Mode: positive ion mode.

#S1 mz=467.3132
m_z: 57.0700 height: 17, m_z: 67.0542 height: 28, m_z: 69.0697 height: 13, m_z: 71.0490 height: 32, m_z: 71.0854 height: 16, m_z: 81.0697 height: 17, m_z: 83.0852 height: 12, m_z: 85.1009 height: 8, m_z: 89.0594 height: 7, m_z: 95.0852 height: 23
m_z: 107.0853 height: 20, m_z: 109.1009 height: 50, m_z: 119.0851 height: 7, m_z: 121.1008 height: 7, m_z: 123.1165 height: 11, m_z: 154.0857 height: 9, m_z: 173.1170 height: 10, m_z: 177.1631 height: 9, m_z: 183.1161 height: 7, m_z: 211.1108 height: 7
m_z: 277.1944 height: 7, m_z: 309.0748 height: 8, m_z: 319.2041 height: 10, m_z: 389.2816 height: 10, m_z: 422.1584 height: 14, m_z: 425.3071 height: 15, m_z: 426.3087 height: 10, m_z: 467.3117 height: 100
Tentative composition C28H44NaO4+. Estimated probability 0.63. Eluted at 442 s.
Peaks:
- m/z 57.0700 C4H9+
- m/z 67.0542 C5H7+
- m/z 69.0697 C5H9+
- m/z 71.0490 C4H7O+
- m/z 71.0854 C5H11+
- m/z 81.0697 C6H9+
- m/z 83.0852 C6H11+
- m/z 85.1009 C6H13+
- m/z 95.0852 C7H11+
- m/z 107.0853 C8H11+
- m/z 109.1009 C8H13+
- m/z 119.0851 C9H11+
- m/z 121.1008 C9H13+
- m/z 123.1165 C9H15+
- m/z 173.1170 C9H17O3+
- m/z 177.1631 C13H21+
- m/z 183.1161 C14H15+
- m/z 211.1108 C15H15O+
- m/z 426.3087 C26H43NaO3+•
- m/z 467.3117 C28H44NaO4+ precursor
Chance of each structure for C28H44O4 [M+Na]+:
- 3beta,5alpha,9alpha-trihydroxyergosta-7,22-dien-6-one, CC(C)C(C)C=CC(C)C1CCC2C3=CC(=O)C4(O)CC(O)CCC4(C)C3(O)CCC21C (0.11)
- other (0.89)

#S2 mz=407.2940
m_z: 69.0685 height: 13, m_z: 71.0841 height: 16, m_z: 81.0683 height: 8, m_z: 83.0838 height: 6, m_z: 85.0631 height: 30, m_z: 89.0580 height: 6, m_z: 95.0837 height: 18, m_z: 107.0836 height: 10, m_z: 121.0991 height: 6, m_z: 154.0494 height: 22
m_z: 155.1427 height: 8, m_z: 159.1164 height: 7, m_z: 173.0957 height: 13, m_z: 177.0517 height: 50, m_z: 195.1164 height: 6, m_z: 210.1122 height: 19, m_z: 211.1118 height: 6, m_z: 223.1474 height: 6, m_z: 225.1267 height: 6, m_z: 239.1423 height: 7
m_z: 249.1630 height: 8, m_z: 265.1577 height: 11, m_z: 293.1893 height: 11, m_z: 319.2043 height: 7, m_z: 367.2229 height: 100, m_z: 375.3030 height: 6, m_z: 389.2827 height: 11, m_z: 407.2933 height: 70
Precursor loses H2O to 389.2827. Small ions: 159.1164 C12H15+, 155.1427 C10H19O+, 154.0494 C7H8NO3+. No confident formula. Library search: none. Eluted at 442 s.

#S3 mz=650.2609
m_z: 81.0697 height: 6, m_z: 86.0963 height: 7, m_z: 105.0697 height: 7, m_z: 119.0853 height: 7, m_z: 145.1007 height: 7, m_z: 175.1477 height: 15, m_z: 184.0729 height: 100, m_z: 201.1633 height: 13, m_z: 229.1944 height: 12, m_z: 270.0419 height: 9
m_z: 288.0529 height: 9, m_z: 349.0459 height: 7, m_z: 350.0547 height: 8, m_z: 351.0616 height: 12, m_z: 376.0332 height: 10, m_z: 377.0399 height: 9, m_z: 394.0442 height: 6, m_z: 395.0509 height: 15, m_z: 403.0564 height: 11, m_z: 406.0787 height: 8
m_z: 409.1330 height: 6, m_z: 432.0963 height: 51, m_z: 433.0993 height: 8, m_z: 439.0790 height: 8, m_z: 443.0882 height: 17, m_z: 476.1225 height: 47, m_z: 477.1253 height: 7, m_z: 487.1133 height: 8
Small ions: 145.1007 C11H13+, 119.0853 C9H11+, 105.0697 C8H9+, 86.0963 C5H12N+, 81.0697 C6H9+. No confident formula. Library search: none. Eluted at 443 s.

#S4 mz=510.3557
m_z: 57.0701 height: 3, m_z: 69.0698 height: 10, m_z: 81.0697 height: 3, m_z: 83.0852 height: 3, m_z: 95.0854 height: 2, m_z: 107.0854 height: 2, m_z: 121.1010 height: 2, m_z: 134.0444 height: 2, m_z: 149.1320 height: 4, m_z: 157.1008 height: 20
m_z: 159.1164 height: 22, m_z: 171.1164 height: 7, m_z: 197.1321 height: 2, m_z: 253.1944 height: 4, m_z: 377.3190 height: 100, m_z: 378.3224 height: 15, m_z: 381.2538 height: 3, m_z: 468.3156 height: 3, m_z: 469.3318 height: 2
Tentative composition C32H48NO4+. Estimated probability 0.88. Eluted at 445 s.
Peaks:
- m/z 69.0698 C5H9+
- m/z 157.1008 C12H13+
- m/z 159.1164 C12H15+
- m/z 171.1164 C13H15+
- m/z 377.3190 C28H41+

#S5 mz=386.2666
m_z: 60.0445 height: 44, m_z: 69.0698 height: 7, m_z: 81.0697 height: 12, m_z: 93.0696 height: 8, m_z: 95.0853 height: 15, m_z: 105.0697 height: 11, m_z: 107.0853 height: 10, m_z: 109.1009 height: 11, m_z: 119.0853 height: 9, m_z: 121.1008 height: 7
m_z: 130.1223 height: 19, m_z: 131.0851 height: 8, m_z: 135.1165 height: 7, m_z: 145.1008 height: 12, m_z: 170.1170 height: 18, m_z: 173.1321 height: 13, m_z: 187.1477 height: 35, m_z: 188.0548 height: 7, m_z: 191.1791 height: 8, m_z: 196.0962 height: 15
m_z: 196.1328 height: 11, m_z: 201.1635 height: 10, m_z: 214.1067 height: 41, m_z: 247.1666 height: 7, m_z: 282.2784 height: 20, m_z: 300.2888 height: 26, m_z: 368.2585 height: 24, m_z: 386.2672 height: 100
Likely formula C24H35NO3 ([M+H]+, ion C24H36NO3+). This scan alone may not settle the call. Estimated probability 0.81. Eluted at 446 s.
Peaks:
- m/z 60.0445 C2H6NO+
- m/z 69.0698 C5H9+
- m/z 81.0697 C6H9+
- m/z 93.0696 C7H9+
- m/z 95.0853 C7H11+
- m/z 105.0697 C8H9+
- m/z 107.0853 C8H11+
- m/z 109.1009 C8H13+
- m/z 119.0853 C9H11+
- m/z 121.1008 C9H13+
- m/z 130.1223 C7H16NO+
- m/z 131.0851 C10H11+
- m/z 135.1165 C10H15+
- m/z 145.1008 C11H13+
- m/z 170.1170 C9H16NO2+
- m/z 173.1321 C13H17+
- m/z 187.1477 C14H19+
- m/z 191.1791 C14H23+
- m/z 196.0962 C10H14NO3+
- m/z 196.1328 C11H18NO2+
- m/z 201.1635 C15H21+
- m/z 368.2585 C24H34NO2+ (H2O lost)
- m/z 386.2672 C24H36NO3+ precursor

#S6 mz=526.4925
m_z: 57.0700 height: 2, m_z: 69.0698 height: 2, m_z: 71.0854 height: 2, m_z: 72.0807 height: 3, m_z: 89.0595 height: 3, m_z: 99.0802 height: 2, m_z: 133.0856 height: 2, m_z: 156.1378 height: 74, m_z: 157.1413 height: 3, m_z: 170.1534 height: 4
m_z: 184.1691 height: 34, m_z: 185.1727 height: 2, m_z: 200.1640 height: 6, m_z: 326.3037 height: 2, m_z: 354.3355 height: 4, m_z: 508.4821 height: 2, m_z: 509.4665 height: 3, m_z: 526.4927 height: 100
Tentative composition C31H64N3O3+. This scan alone may not settle the call. Estimated probability 0.69. Eluted at 448 s.
Peaks:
- m/z 156.1378 C9H18NO+
- m/z 170.1534 C10H20NO+
- m/z 184.1691 C11H22NO+
- m/z 200.1640 C11H22NO2+
- m/z 354.3355 C22H44NO2+
- m/z 509.4665 C31H61N2O3+ (NH3 lost)
- m/z 526.4927 C31H64N3O3+ precursor

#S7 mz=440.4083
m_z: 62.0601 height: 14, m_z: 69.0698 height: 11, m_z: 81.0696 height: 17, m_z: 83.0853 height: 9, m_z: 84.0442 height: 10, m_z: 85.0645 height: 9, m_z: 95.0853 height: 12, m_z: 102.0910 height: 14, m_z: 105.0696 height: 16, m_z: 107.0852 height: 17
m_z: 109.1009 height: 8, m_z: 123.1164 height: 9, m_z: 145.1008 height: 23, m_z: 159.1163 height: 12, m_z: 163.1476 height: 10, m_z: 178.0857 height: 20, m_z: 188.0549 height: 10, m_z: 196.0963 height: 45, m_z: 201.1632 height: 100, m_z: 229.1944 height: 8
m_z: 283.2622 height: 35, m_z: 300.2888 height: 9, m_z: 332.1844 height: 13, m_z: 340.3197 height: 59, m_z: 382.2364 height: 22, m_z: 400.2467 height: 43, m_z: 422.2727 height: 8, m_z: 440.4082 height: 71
Tentative composition C27H54NO3+. Estimated probability 0.56. Eluted at 449 s.
Peaks:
- m/z 62.0601 C2H8NO+
- m/z 69.0698 C5H9+
- m/z 81.0696 C6H9+
- m/z 83.0853 C6H11+
- m/z 84.0442 C4H6NO+
- m/z 85.0645 C5H9O+
- m/z 95.0853 C7H11+
- m/z 102.0910 C5H12NO+
- m/z 105.0696 C8H9+
- m/z 107.0852 C8H11+
- m/z 109.1009 C8H13+
- m/z 123.1164 C9H15+
- m/z 145.1008 C11H13+
- m/z 159.1163 C12H15+
- m/z 163.1476 C12H19+
- m/z 201.1632 C15H21+
- m/z 229.1944 C17H25+
- m/z 283.2622 C18H35O2+
- m/z 300.2888 C18H38NO2+
- m/z 340.3197 C21H42NO2+
- m/z 440.4082 C27H54NO3+ precursor
Chance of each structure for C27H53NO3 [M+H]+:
- CCCCCCCCCCCCCCCC(=O)OCCN1C(C)(C)CC(O)CC1(C)C (in silico) (0.14)
- other (0.86)

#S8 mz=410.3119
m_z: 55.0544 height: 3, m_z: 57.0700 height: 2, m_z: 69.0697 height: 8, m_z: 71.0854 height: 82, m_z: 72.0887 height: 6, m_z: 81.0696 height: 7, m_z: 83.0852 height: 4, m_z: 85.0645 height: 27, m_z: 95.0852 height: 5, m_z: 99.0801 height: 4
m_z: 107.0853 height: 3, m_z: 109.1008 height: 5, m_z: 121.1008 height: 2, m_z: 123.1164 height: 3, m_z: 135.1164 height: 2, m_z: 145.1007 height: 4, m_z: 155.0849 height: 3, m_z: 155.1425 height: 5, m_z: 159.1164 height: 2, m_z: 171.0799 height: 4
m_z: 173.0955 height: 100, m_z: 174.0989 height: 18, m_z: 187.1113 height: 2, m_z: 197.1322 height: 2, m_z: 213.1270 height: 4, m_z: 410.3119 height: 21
The ion is C28H41O2+. The selected precursor is its M+1 isotope peak. Estimated probability 0.96. Eluted at 450 s.

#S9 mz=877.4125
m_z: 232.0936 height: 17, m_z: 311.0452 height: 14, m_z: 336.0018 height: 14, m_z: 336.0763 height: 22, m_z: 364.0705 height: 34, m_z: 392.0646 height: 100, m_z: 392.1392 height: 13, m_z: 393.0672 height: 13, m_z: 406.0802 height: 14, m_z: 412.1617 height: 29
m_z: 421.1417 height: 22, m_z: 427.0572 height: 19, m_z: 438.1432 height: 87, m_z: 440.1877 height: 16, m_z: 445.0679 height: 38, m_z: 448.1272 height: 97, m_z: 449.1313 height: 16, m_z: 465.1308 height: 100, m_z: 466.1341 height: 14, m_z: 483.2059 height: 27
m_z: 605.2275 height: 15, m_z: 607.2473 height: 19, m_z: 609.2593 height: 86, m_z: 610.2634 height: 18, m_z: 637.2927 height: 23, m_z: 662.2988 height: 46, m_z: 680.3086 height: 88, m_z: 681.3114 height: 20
No confident formula. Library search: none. Eluted at 450 s.

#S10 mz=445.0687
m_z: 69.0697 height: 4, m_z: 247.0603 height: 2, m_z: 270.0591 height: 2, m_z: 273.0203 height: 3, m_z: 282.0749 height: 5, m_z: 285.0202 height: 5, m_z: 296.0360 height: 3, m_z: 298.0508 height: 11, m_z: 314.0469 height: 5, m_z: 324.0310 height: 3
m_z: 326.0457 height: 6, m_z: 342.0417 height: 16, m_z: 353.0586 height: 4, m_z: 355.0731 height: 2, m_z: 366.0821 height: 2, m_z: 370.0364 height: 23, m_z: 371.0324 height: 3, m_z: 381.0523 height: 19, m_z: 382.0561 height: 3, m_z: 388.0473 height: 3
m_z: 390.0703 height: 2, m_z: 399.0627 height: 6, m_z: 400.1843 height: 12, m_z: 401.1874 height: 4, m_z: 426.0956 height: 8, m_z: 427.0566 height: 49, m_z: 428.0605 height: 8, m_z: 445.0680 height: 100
Tentative composition C20H17N2O8S+. Eluted at 451 s.

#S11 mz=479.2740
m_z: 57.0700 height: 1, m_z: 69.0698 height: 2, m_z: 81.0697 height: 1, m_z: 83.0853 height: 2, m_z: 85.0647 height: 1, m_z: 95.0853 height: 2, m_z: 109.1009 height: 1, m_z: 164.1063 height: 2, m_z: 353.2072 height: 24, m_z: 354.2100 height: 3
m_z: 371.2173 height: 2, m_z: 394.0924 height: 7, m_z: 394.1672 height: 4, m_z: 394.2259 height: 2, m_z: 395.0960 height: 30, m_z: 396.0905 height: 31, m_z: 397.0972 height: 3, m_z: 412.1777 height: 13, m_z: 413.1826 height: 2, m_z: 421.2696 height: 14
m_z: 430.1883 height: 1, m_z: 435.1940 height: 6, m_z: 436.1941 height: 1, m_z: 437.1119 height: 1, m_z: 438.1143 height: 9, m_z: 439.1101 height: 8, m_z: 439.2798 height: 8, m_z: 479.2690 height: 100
Small ions: 164.1063 C10H14NO+, 95.0853 C7H11+, 83.0853 C6H11+, 69.0698 C5H9+. No confident formula. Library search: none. Eluted at 451 s.

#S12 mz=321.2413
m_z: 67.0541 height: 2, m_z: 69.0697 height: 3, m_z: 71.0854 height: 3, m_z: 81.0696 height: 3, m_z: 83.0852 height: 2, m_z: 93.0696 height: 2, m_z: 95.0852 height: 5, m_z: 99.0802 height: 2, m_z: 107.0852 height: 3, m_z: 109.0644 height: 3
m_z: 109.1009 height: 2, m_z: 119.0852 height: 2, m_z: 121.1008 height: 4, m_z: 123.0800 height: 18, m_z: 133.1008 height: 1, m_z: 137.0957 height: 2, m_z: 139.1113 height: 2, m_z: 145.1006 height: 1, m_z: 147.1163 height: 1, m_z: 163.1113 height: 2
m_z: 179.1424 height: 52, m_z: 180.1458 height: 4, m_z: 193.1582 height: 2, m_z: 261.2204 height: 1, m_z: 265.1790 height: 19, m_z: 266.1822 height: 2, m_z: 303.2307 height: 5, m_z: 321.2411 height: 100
A weak lead: FA 20:4;O, C20H32O3, [M+H]+. Estimated probability 0.53. Eluted at 451 s.
Peaks:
- m/z 69.0697 C5H9+
- m/z 71.0854 C5H11+
- m/z 81.0696 C6H9+
- m/z 93.0696 C7H9+
- m/z 95.0852 C7H11+
- m/z 107.0852 C8H11+
- m/z 109.0644 C7H9O+
- m/z 109.1009 C8H13+
- m/z 119.0852 C9H11+
- m/z 121.1008 C9H13+
- m/z 123.0800 C8H11O+
- m/z 137.0957 C9H13O+
- m/z 179.1424 C12H19O+
- m/z 265.1790 C16H25O3+ (C4H8 lost)
- m/z 303.2307 C20H31O2+ (H2O lost)
- m/z 321.2411 C20H33O3+ precursor

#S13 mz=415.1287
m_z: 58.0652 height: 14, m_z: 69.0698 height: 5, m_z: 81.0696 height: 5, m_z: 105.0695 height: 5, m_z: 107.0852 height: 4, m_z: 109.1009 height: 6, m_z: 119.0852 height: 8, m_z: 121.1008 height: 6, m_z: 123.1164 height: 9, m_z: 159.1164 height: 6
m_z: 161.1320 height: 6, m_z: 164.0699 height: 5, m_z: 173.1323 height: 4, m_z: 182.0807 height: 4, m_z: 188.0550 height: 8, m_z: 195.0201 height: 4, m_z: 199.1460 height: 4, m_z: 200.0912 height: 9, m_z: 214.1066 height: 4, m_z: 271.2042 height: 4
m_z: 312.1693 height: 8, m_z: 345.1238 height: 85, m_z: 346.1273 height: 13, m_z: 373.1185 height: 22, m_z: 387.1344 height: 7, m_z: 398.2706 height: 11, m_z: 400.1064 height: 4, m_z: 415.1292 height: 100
Likely formula C23H23ClO5 ([M+H]+, ion C23H24ClO5+). Estimated probability 0.84. Eluted at 451 s.
Peaks:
- m/z 69.0698 C5H9+
- m/z 81.0696 C6H9+
- m/z 105.0695 C8H9+
- m/z 107.0852 C8H11+
- m/z 109.1009 C8H13+
- m/z 119.0852 C9H11+
- m/z 121.1008 C9H13+
- m/z 123.1164 C9H15+
- m/z 159.1164 C12H15+
- m/z 161.1320 C12H17+
- m/z 173.1323 C13H17+
- m/z 195.0201 C10H8ClO2+
- m/z 345.1238 C20H22ClO3+ (C3H2O2 lost)
- m/z 373.1185 C21H22ClO4+ (C2H2O lost)
- m/z 387.1344 C22H24ClO4+ (CO lost)
- m/z 415.1292 C23H24ClO5+ precursor
Chance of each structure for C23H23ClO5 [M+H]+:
- CCC(C)C=C(C)C=CC1=CC2=C(Cl)C3=C(C(C)=O)C(=O)OC3(C)C(=O)C2=CO1 (0.19)
- Rubrorotiorin, CCC(C)C=C(C)C=CC1=CC2=C(Cl)C(=O)C3(C)OC(=O)C(C(C)=O)=C3C2=CO1 (0.19)
- other (0.62)

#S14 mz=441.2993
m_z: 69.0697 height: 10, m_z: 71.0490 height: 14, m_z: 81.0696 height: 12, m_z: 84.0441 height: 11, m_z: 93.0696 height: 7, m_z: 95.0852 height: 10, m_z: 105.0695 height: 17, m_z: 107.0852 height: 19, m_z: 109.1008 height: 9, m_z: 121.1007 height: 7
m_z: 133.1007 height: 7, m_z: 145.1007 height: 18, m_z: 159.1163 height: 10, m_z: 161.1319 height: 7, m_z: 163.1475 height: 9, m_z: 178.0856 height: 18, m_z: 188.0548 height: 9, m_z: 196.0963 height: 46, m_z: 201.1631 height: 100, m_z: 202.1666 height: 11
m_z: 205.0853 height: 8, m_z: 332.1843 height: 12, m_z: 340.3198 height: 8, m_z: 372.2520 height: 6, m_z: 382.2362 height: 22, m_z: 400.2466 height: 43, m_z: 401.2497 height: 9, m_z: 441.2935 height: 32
Tentative composition C28H41O4+. This scan alone may not settle the call. Estimated probability 0.88. Eluted at 453 s.
Peaks:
- m/z 69.0697 C5H9+
- m/z 71.0490 C4H7O+
- m/z 81.0696 C6H9+
- m/z 93.0696 C7H9+
- m/z 95.0852 C7H11+
- m/z 105.0695 C8H9+
- m/z 107.0852 C8H11+
- m/z 109.1008 C8H13+
- m/z 121.1007 C9H13+
- m/z 133.1007 C10H13+
- m/z 145.1007 C11H13+
- m/z 159.1163 C12H15+
- m/z 161.1319 C12H17+
- m/z 163.1475 C12H19+
- m/z 201.1631 C15H21+
- m/z 205.0853 C12H13O3+
- m/z 441.2935 C28H41O4+ precursor

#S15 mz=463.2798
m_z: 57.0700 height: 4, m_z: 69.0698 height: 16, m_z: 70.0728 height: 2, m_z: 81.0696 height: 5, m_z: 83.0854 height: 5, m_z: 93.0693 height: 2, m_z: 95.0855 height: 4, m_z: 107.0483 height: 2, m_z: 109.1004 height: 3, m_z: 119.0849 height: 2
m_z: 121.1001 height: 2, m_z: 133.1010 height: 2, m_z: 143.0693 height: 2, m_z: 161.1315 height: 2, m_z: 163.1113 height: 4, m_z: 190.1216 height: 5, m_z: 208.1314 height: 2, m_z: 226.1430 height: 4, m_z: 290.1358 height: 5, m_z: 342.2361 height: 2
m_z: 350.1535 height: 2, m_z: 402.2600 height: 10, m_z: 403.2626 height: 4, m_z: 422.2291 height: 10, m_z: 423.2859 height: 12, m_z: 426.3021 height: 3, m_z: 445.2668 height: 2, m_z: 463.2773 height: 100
Tentative formulas, best first: C23H44O7P+ 0.76. The first would be C23H43O7P as [M+H]+. If C23H44O7P+: fragment formulas: 163.1113 C11H15O+, 161.1315 C12H17+, 143.0693 C7H11O3+, 133.1010 C10H13+, 121.1001 C9H13+, 119.0849 C9H11+, 109.1004 C8H13+, 107.0483 C7H7O+, 95.0855 C7H11+, 93.0693 C7H9+, 83.0854 C6H11+, 81.0696 C6H9+, 69.0698 C5H9+, 57.0700 C4H9+. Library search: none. Eluted at 454 s.

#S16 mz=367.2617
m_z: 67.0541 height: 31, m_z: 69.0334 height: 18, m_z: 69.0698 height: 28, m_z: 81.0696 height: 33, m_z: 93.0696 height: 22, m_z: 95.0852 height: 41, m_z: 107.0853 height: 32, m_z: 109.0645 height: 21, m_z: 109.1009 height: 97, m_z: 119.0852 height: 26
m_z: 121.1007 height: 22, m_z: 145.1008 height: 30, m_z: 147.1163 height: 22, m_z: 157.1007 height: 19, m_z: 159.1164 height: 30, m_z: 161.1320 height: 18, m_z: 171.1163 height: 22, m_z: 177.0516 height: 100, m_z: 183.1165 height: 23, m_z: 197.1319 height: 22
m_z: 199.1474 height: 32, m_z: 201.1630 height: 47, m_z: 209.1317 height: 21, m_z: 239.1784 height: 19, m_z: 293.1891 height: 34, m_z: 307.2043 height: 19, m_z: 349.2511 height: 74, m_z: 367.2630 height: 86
The ion is C25H35O2+. Likely class: Prenol lipids. Estimated probability 1.00. Eluted at 454 s.
Peaks:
- m/z 67.0541 C5H7+
- m/z 69.0334 C4H5O+
- m/z 69.0698 C5H9+
- m/z 81.0696 C6H9+
- m/z 93.0696 C7H9+
- m/z 95.0852 C7H11+
- m/z 107.0853 C8H11+
- m/z 109.0645 C7H9O+
- m/z 109.1009 C8H13+
- m/z 119.0852 C9H11+
- m/z 121.1007 C9H13+
- m/z 145.1008 C11H13+
- m/z 147.1163 C11H15+
- m/z 157.1007 C12H13+
- m/z 159.1164 C12H15+
- m/z 161.1320 C12H17+
- m/z 171.1163 C13H15+
- m/z 183.1165 C14H15+
- m/z 197.1319 C15H17+
- m/z 199.1474 C15H19+
- m/z 201.1630 C15H21+
- m/z 209.1317 C16H17+
- m/z 239.1784 C18H23+
- m/z 293.1891 C21H25O+ (C4H10O lost)
- m/z 307.2043 C22H27O+ (C3H8O lost)
- m/z 349.2511 C25H33O+ (H2O lost)
- m/z 367.2630 C25H35O2+ precursor

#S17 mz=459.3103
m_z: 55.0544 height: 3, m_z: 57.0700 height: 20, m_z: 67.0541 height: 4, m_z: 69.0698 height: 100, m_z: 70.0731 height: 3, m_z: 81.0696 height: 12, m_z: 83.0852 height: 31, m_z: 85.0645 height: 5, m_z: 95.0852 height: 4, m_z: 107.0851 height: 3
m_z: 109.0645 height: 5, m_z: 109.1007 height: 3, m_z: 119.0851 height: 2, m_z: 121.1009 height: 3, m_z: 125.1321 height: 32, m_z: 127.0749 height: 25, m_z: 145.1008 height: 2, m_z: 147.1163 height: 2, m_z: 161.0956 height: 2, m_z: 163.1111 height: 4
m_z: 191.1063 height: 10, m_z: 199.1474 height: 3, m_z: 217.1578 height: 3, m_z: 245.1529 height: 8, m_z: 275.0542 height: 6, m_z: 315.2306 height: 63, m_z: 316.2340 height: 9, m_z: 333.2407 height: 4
[M+H]+ of C28H42O5; a weak lead is Chaxine B, CC(C)C(C)C=CC(C)C1CCC2C(=CC(=O)OC3(C)CCC(O)CC3=O)C(=O)CCC21C or something close to it. Likely class: Prenol lipids. Estimated probability 0.52. Eluted at 454 s.
Peaks:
- m/z 57.0700 C4H9+
- m/z 69.0698 C5H9+
- m/z 81.0696 C6H9+
- m/z 83.0852 C6H11+
- m/z 85.0645 C5H9O+
- m/z 95.0852 C7H11+
- m/z 109.0645 C7H9O+
- m/z 125.1321 C9H17+
- m/z 127.0749 C7H11O2+
- m/z 191.1063 C12H15O2+
- m/z 245.1529 C16H21O2+
- m/z 315.2306 C21H31O2+
- m/z 333.2407 C21H33O3+
Chance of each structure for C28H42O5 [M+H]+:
- Chaxine B, CC(C)C(C)C=CC(C)C1CCC2C(=CC(=O)OC3(C)CCC(O)CC3=O)C(=O)CCC21C (0.38)
- CC(C)C(C)C=CC(C)C1CCC2C(=CC(=O)OC3CCC(C)(O)C(=O)C3)C(=O)CCC21C (0.22)
- other (0.40)

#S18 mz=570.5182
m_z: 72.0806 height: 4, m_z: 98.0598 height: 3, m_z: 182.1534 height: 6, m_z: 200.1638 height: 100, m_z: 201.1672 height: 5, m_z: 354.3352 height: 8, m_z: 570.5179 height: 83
Tentative formulas, best first: C33H68N3O4+ 0.24. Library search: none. Eluted at 456 s.

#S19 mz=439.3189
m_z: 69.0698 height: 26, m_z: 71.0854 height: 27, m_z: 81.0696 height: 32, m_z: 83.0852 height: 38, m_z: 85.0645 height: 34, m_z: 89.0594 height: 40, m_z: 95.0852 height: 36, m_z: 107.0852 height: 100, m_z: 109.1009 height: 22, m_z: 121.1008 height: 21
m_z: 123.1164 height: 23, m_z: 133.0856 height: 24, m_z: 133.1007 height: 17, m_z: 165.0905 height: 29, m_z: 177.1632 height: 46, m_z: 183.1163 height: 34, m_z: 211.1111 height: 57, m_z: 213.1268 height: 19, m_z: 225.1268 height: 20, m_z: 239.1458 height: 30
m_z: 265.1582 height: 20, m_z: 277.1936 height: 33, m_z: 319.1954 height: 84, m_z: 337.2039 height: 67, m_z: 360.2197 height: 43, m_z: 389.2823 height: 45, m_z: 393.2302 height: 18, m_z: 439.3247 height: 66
Small ions: 133.1007 C10H13+, 133.0856 C6H13O3+, 123.1164 C9H15+, 121.1008 C9H13+, 109.1009 C8H13+, 107.0852 C8H11+, 95.0852 C7H11+, 89.0594 C4H9O2+, 85.0645 C5H9O+, 83.0852 C6H11+, 81.0696 C6H9+, 71.0854 C5H11+, 69.0698 C5H9+. No confident formula. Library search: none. Eluted at 456 s.

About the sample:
Source: Alternaria
Mass spectrometer: Q Exactive
Preparation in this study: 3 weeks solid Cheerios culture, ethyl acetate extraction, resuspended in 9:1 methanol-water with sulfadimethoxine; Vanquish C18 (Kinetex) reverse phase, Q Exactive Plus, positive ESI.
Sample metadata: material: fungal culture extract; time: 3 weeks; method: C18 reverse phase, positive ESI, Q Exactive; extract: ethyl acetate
Dataset: Chemical and Genetic Fungal Diversity
